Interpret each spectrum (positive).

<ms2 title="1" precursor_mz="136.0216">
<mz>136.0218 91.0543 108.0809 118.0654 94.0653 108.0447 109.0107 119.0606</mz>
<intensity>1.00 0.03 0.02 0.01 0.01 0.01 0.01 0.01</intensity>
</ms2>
Ion formula probably C7H6NS+. tR 9.6 min.

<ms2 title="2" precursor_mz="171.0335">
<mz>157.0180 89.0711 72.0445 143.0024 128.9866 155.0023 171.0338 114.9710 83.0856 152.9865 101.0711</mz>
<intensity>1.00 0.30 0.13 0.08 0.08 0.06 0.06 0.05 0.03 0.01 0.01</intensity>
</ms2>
Reads as calcium adduct ion (CaC7H10NNa+). (p = 0.72). tR 9.6 min.

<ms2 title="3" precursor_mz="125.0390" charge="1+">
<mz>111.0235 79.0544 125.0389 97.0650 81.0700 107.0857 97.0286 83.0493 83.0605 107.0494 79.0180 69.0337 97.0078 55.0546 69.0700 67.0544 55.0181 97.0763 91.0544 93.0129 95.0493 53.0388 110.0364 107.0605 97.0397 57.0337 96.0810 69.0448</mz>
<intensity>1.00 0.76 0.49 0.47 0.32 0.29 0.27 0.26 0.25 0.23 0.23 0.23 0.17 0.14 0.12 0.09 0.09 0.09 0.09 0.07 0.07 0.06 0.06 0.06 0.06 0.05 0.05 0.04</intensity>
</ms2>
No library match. Formula: undetermined. Neutral losses: C2H4 to 97.0078. tR 9.5 min.

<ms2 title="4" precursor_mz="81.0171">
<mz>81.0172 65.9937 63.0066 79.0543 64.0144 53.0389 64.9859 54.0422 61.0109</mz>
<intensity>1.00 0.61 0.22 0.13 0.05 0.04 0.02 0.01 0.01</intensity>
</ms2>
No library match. Formula: undetermined. Neutral losses: H2O to 63.0066. tR 9.5 min.

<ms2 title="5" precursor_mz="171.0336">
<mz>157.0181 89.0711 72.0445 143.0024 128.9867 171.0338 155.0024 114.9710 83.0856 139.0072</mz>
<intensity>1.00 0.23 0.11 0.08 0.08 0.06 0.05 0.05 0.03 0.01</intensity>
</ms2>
Reads as calcium adduct ion (CaC7H10NNa+). (p = 0.72). tR 9.4 min.

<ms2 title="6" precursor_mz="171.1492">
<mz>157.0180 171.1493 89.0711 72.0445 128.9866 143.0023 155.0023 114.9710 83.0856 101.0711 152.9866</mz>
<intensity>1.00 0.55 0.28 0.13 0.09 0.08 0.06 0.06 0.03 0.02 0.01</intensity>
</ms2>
Ion formula probably C9H19N2O+. Much of the strong signal is not assigned to this ion. tR 9.5 min.

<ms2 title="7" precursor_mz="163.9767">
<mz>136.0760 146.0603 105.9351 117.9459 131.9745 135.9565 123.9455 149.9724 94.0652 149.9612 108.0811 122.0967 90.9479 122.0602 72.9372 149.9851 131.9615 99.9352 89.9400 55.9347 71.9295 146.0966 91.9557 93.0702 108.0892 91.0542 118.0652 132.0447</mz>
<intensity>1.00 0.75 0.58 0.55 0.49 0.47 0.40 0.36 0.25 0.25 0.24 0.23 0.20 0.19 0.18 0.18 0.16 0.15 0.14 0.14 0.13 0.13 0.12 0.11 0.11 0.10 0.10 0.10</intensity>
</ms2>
Likely inorganic or metal-containing ion. (p = 0.80). tR 9.4 min.

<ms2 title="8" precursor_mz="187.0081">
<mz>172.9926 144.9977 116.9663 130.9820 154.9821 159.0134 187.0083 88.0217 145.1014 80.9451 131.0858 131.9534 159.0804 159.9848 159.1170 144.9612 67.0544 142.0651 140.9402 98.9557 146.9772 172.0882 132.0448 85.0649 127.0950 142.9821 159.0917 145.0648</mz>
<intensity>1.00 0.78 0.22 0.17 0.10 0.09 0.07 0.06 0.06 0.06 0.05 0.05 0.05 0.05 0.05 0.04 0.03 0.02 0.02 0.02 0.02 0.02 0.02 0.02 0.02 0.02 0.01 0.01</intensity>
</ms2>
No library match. Formula: undetermined. Neutral losses: CH4O to 154.9821, C2H2O to 144.9977. tR 9.5 min.

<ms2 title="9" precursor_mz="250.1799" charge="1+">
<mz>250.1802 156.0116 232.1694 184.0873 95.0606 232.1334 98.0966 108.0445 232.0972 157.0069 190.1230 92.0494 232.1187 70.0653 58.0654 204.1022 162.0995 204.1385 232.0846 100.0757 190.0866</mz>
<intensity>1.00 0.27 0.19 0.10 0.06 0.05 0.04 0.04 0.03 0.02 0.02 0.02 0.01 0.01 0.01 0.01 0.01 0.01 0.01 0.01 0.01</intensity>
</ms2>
Ion formula probably C15H24NO2+. tR 9.5 min.

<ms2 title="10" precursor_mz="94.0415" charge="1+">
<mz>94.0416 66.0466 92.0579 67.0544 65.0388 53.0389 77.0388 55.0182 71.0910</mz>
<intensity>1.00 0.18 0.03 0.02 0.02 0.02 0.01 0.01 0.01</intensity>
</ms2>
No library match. Formula: undetermined. Neutral losses: CO to 66.0466. Low-mass fragments fit 77.0388 C6H5+, 65.0388 C5H5+, 53.0389 C4H5+. tR 9.5 min.

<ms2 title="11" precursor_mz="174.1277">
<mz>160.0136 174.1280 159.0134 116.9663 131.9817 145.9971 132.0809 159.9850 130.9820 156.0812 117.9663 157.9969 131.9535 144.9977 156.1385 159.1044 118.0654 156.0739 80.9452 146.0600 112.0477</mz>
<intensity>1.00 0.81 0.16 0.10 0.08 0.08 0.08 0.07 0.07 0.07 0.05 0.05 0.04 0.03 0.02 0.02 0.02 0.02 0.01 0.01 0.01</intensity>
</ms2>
Ion formula probably C12H16N+. This ion alone may not settle the call. Much of the strong signal is not assigned to this ion. tR 9.5 min.

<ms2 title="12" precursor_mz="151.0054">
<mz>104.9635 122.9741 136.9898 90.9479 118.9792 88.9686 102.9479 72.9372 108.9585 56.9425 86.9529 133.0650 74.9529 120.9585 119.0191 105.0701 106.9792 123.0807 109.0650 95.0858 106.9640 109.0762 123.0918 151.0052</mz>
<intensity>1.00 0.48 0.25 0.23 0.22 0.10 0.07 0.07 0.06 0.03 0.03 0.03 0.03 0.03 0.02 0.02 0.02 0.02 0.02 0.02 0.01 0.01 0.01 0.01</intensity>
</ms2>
Likely inorganic or metal-containing ion. (p = 0.80). tR 9.4 min.

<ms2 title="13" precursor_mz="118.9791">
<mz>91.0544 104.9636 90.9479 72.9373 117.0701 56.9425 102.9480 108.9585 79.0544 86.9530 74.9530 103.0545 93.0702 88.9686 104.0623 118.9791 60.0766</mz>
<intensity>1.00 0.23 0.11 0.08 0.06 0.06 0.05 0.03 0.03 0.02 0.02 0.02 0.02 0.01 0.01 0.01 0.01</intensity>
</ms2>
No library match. Formula: undetermined. Neutral losses: C2H4 to 90.9479. tR 9.4 min.

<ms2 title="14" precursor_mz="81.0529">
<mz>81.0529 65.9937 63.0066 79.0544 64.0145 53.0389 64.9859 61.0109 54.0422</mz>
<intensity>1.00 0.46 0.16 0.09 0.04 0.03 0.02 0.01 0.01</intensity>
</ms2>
Ion formula probably C5H6N+. What was isolated is the M+1 isotope of that ion. tR 9.6 min.

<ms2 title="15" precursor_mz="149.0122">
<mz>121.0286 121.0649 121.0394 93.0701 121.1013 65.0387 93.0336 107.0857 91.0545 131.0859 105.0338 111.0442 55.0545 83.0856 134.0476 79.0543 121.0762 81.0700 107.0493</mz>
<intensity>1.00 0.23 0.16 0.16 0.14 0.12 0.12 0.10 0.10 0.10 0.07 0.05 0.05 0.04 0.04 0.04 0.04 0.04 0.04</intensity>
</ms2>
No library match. Formula: undetermined. tR 9.5 min.

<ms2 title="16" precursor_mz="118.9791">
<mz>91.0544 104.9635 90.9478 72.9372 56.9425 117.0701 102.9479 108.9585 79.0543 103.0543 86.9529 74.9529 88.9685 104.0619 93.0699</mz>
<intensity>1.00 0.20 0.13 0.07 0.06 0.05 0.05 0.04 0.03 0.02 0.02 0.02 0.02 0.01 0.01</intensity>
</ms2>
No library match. Formula: undetermined. Neutral losses: C2H4 to 90.9478. tR 9.6 min.

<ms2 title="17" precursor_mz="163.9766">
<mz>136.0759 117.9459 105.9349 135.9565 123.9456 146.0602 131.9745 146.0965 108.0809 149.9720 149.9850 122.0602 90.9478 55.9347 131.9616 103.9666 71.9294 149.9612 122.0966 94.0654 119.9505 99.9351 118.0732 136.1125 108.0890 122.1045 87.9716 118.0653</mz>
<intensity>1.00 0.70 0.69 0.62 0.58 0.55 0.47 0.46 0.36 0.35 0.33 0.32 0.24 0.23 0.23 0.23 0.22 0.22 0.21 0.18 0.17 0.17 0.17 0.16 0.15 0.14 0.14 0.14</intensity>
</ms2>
Likely inorganic or metal-containing ion. (p = 0.80). tR 9.6 min.

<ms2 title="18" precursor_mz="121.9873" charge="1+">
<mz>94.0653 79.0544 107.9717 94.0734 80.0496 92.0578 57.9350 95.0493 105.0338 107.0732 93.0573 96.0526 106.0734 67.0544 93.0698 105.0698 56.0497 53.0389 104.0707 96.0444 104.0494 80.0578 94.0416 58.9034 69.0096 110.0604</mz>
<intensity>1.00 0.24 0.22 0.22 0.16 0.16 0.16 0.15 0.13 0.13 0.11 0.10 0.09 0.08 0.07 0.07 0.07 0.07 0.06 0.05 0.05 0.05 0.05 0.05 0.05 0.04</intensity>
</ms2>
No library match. Formula: undetermined. tR 9.6 min.

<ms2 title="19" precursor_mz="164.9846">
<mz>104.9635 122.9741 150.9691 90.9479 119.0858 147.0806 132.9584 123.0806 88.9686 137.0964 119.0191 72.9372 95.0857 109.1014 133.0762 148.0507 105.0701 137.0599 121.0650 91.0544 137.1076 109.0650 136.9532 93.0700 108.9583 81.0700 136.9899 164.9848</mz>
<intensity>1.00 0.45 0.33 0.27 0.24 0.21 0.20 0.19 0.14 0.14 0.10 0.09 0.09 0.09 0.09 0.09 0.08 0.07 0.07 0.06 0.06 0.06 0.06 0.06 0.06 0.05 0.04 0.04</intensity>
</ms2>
Reads as iron adduct ion (FeC3H9O4+). (p = 0.97). tR 9.5 min.

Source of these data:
Mass spectrometer: Q Exactive HF
Study design: Surface water samples from Luxembourgish rivers were collected roughly every four weeks and concentrated by solid-phase extraction. Extracts were screened for pharmaceuticals and their transformation products by non-target LC-HRMS. The design allows comparison of sampling year and month.
Sample: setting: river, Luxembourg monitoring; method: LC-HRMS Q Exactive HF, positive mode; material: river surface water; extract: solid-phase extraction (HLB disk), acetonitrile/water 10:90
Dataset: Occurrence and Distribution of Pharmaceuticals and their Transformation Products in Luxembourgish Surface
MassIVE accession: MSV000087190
